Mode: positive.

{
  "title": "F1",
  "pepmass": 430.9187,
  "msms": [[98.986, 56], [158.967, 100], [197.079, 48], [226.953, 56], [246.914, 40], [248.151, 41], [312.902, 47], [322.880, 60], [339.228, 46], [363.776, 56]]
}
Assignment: Reads as inorganic or metal-containing ion. tR 8.8 min.

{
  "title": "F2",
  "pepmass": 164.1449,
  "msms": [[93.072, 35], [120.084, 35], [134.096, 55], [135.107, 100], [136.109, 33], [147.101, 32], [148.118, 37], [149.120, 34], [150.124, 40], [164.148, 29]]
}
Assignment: Ion formula C11H18N+; adduct and structure open. This scan alone may not settle the call. Much of the strong signal is not assigned to this ion. tR 8.8 min.

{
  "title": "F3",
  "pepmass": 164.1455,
  "msms": [[117.067, 16], [120.081, 16, "C8H10N+ (loss of C3H8)"], [121.024, 16], [121.087, 10], [122.101, 16], [134.099, 33], [135.105, 100, "C9H13N+•"], [136.108, 14], [149.126, 20], [164.144, 17, "C11H18N+ (precursor)"]]
}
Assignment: C11H18N+; most likely C11H17N as [M+H]+. No structure assigned. This scan alone may not settle the call. tR 8.9 min.

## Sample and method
Organism or sample type: Homo sapiens
Mass spectrometer: maXis
Preparation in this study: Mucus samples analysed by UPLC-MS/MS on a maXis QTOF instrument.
This injection: material: sinus mucus
Dataset: CF sinusitis samples
MassIVE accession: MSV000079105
